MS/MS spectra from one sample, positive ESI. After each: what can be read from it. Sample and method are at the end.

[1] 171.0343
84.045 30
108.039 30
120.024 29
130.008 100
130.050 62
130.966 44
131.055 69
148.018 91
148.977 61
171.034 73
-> Small ions: 84.045 C4H6NO+. Often a marker: 84.045 (glutamate or glutamine fragment); isomers are possible. Retention 26.0 min.

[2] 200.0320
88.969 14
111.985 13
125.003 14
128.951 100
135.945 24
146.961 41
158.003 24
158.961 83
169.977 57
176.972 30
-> Reads as inorganic or metal-containing ion. Retention 26.2 min.

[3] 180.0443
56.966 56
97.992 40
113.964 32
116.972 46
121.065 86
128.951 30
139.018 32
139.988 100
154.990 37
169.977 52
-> Not annotated. Retention 26.2 min.

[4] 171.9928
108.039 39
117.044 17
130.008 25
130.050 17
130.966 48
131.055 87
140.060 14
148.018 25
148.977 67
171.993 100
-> Unknown. Retention 26.0 min.

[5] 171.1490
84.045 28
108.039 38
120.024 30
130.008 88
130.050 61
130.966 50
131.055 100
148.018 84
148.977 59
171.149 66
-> Tentative composition C9H19N2O+. The call may need more than this one scan. Some main peaks are unassigned, so the spectrum may be mixed. Retention 26.0 min.

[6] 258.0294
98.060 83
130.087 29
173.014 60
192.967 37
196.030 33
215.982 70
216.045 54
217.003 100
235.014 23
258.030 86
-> Reads as iron adduct ion (FeC8H14N2O4+). Retention 26.2 min.

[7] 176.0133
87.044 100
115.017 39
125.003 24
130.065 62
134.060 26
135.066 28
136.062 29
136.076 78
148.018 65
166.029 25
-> Neutral losses: CO to 148.018. Retention 26.1 min.

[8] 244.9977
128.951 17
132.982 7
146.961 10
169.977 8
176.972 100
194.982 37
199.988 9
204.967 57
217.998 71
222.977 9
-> Reads as iron adduct ion (FeC7H11NO5+). Retention 26.2 min.

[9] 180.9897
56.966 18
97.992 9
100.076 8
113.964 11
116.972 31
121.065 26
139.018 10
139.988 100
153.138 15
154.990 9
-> Unknown. Retention 26.2 min.

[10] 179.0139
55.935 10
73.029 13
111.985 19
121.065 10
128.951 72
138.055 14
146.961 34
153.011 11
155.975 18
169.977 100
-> Reads as iron adduct ion (FeC6H12ONa+). Retention 26.3 min.

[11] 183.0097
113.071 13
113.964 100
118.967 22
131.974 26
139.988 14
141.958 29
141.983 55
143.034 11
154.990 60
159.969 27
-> Reads as inorganic or metal-containing ion. Retention 26.0 min.

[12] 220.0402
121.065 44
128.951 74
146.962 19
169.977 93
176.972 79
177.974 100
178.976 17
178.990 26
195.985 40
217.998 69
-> Reads as inorganic or metal-containing ion. Retention 26.2 min.

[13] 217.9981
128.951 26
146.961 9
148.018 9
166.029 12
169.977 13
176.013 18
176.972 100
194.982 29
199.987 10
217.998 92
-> Reads as inorganic or metal-containing ion. Retention 26.0 min.

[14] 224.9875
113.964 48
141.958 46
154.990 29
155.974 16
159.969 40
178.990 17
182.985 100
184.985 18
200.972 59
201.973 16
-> Reads as inorganic or metal-containing ion. Retention 26.0 min.

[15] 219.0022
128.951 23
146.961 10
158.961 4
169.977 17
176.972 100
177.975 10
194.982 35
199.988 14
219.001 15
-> Reads as inorganic or metal-containing ion. Retention 26.1 min.

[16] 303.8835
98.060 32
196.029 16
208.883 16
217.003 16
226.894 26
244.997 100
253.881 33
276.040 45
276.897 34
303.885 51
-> Small ions: 98.060 C5H8NO+. Retention 26.2 min.

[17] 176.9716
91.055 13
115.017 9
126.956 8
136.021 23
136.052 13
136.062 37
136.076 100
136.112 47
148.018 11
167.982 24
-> Not annotated. Retention 26.1 min.

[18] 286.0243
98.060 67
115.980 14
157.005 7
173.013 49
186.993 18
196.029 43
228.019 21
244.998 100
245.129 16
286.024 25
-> Reads as iron adduct ion (FeC9H14N2O5+). Retention 26.1 min.

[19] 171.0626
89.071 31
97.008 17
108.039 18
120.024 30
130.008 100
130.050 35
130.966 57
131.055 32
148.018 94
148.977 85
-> Tentative composition C6H12NaO4+. The call may need more than this one scan. Some main peaks are unassigned, so the spectrum may be mixed. Retention 26.3 min.

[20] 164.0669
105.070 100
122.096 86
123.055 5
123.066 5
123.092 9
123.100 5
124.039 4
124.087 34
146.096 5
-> Small ions: 105.070 C8H9+. Retention 26.0 min.

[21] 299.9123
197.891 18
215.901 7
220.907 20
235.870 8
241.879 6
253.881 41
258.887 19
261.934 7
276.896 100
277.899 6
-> Reads as inorganic or metal-containing ion. Retention 26.2 min.

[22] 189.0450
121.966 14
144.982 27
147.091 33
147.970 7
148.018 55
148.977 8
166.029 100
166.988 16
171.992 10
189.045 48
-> Reads as iron adduct ion (FeC6H15NO2+). Retention 26.1 min.

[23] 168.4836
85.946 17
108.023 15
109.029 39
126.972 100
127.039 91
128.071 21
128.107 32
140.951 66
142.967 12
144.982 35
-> Unassigned. Retention 26.0 min.

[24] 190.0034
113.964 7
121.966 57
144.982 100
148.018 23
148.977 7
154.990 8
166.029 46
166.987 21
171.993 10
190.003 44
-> Reads as inorganic or metal-containing ion. This scan alone may not settle the call. Retention 26.0 min.

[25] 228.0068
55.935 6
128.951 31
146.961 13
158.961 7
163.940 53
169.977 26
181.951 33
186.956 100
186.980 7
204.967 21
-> Reads as inorganic or metal-containing ion. Retention 26.0 min.

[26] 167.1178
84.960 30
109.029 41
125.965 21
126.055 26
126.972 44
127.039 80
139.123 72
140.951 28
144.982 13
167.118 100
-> Tentative composition C9H15N2O+. The call may need more than this one scan. Some main peaks are unassigned, so the spectrum may be mixed. Retention 26.2 min.

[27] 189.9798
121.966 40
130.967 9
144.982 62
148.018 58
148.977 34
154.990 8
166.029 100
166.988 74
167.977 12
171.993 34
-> Reads as inorganic or metal-containing ion. This scan alone may not settle the call. Retention 26.2 min.

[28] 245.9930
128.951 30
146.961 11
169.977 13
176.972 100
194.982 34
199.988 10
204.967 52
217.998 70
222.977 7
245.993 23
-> Reads as inorganic or metal-containing ion. Retention 26.2 min.

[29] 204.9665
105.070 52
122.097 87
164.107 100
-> Not annotated. Retention 26.2 min.

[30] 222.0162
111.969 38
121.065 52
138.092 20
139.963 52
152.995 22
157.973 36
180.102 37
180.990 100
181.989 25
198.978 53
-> No confident match or formula. Retention 26.1 min.

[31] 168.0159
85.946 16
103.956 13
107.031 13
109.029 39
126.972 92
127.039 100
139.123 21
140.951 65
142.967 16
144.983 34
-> No annotation. Retention 26.0 min.

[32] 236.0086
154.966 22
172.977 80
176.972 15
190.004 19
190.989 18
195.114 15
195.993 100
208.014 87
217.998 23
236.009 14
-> Neutral losses: H2O to 217.998, CO to 208.014, CH2O2 to 190.004. Retention 26.0 min.

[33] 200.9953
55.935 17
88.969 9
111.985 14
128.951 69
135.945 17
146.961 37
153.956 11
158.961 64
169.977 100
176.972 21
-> Reads as inorganic or metal-containing ion. Retention 25.9 min.

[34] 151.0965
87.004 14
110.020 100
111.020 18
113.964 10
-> Tentative composition C6H15O4+. Some main peaks are unassigned, so the spectrum may be mixed. Retention 26.1 min.

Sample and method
The study covers: Maribacter ulvicola strain DSM 15366, Algoriphagus sp. PR1, Zobellia uliginosa, Labrenzia sp. 011
Study design: Marine bacteria were cultured in marine broth and extracted by solid-phase extraction with stepwise methanol elution (20, 50, 100%). The data are for metabolite profiling of the extracts, with no defined comparison.
This injection: medium: marine broth; extract: SPE with methanol steps (20, 50, 100%)
Study: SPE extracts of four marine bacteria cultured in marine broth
Tags: Marine bacteria
MassIVE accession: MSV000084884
